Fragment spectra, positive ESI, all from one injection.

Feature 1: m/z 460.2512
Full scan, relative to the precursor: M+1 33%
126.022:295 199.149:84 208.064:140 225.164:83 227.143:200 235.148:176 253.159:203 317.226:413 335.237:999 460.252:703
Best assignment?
Tentative composition C26H38NO4S+. tR 1.1 min.
Peaks:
m/z 460.252 C26H38NO4S+ precursor
m/z 335.237 C24H31O+ (C2H7NO3S lost)
m/z 317.226 C24H29+ (C2H9NO4S lost)
m/z 253.159 C18H21O+
m/z 235.148 C18H19+
m/z 227.143 C16H19O+
m/z 225.164 C17H21+
m/z 208.064 C7H14NO4S+
m/z 199.149 C15H19+
m/z 126.022 C2H8NO3S+

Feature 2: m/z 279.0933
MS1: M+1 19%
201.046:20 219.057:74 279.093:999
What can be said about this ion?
The ion is C18H16OP+. tR 0.8 min.

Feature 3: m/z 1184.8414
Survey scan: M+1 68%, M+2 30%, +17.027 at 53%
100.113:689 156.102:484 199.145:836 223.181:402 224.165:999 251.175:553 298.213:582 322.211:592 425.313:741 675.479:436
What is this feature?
[M+H]+ of C62H109N11O11; a weak lead is CC=CCC(C)C=C1C(=O)NC(CC)C(=O)N(C)CC(=O)N(C)C(CC(C)C)C(=O)NC(C(C)C)C(=O)N(C)C(CC(C)C)C(=O)NC(C)C(=O)NC(C)C(=O)N(C)C(CC(C)C)C(=O)N(C)C(CC(C)C)C(=O)N(C)C(C(C)C)C(=O)N1C or something close to it. tR 0.9 min.
Peaks:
m/z 298.213 C15H28N3O3+
m/z 224.165 C13H22NO2+
m/z 223.181 C13H23N2O+
m/z 199.145 C10H19N2O2+
m/z 156.102 C8H14NO2+
m/z 100.113 C6H14N+
Possible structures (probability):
CC=CCC(C)C=C1C(=O)NC(CC)C(=O)N(C)CC(=O)N(C)C(CC(C)C)C(=O)NC(C(C)C)C(=O)N(C)C(CC(C)C)C(=O)NC(C)C(=O)NC(C)C(=O)N(C)C(CC(C)C)C(=O)N(C)C(CC(C)C)C(=O)N(C)C(C(C)C)C(=O)N1C as [M+H]+ (21%)
CC=CCC(C)C1CC(C)C2C(=O)N(C)C1C(=O)NC(CC)C(=O)N(C)CC(=O)N(C)C(CC(C)C)C(=O)NC(C(C)C)C(=O)N(C)C(CC(C)C)C(=O)NC(C)C(=O)NC(C)C(=O)N(C)C(CC(C)C)C(=O)N(C)C(CC(C)C)C(=O)N2C as [M+H]+ (5%)
Isocyclosporin A, CC=CCC(C)C1OC(=O)C(C(C)C)N(C)C(=O)C(CC(C)C)N(C)C(=O)C(CC(C)C)N(C)C(=O)C(C)NC(=O)C(C)NC(=O)C(CC(C)C)N(C)C(=O)C(C(C)C)NC(=O)C(CC(C)C)N(C)C(=O)CN(C)C(=O)C(CC)NC(=O)C1NC as [M+H-H2O]+ (3%)
something else (71%)

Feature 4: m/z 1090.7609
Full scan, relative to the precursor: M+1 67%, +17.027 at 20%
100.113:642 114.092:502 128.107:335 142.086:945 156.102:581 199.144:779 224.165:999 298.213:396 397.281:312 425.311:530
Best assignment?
Ion C55H100N11O11+, likely [M+H]+ of C55H99N11O11; structure open. tR 0.4 min.
Peaks:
m/z 298.213 C15H28N3O3+
m/z 224.165 C13H22NO2+
m/z 199.144 C10H19N2O2+
m/z 156.102 C8H14NO2+
m/z 142.086 C7H12NO2+
m/z 128.107 C7H14NO+
m/z 114.092 C6H12NO+
m/z 100.113 C6H14N+
Possible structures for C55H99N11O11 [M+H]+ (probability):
CCC1NC(=O)CN(C)C(=O)C(C(C)C)N(C)C(=O)C(CC(C)C)N(C)C(=O)C(CC(C)C)N(C)C(=O)C(C)NC(=O)C(C)NC(=O)C(CC(C)C)N(C)C(=O)C(C(C)C)NC(=O)C(CC(C)C)N(C)C(=O)CN(C)C1=O (17%)
something else (83%)

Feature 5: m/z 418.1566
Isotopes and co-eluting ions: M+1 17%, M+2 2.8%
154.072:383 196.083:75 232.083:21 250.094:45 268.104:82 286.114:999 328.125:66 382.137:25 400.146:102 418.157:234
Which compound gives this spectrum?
Ion C15H24N5O9+, likely [M+H]+ of C15H23N5O9; structure open. tR 1.1 min.
Peaks:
m/z 418.157 C15H24N5O9+ precursor
m/z 400.146 C15H22N5O8+ (H2O lost)
m/z 328.125 C12H18N5O6+ (C3H6O3 lost)

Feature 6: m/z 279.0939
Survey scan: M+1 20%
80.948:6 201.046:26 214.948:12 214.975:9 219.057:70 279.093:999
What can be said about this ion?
Tentative composition C18H16OP+. tR 0.0 min.

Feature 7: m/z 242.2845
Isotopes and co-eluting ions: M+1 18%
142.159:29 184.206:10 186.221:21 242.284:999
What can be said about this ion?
[M]+ of C16H36N; probably Tetrabutylammonium, CCCC[N+](CCCC)(CCCC)CCCC or a near isomer. tR 0.8 min.
Peaks:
m/z 242.284 C16H36N+ precursor
m/z 186.221 C12H28N+ (C4H8 lost)
m/z 184.206 C12H26N+ (C4H10 lost)
m/z 142.159 C9H20N+ (C7H16 lost)
Possible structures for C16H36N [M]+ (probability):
Tetrabutylammonium, CCCC[N+](CCCC)(CCCC)CCCC (48%)
something else (52%)

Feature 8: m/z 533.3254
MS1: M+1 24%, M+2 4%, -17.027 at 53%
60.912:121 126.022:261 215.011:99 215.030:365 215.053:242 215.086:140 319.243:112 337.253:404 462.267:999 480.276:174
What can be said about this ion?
[M+NH4]+ of C26H45NO7S; probably Taurocholic acid, CC(CCC(=O)NCCS(=O)(=O)O)C1CCC2C3C(O)CC4CC(O)CCC4(C)C3CC(O)C12C or a near isomer. tR 1.2 min.
Peaks:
m/z 462.267 C26H40NO4S+ (H9NO3 lost)
m/z 215.053 C13H11OS+
m/z 215.030 C7H7N2O6+
m/z 126.022 C2H8NO3S+
Possible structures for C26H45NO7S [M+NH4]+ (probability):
Taurocholic acid, CC(CCC(=O)NCCS(=O)(=O)O)C1CCC2C3C(O)CC4CC(O)CCC4(C)C3CC(O)C12C (26%)
CC(CCC(=O)NCCS(=O)(=O)O)C1CCC2C3(O)CCC4CC(O)CCC4(C)C3CC(O)C12C (6%)
taurohyocholic acid, CC(CCC(=O)NCCS(=O)(=O)O)C1CCC2C3C(O)C(O)C4CC(O)CCC4(C)C3CCC12C (4%)
something else (64%)

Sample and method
Species: Mus musculus
Instrument: Thermo Q Exactive HF-X Orbitrap
Genotype: wild type
Material: liver
Extract: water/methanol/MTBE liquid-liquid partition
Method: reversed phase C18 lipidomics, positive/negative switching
Strain: C57BL/6J
Sample metadata: chromatography: Reversed phase; Acquity BEH C18 (100 x 2.1mm, 1.7um)
Title: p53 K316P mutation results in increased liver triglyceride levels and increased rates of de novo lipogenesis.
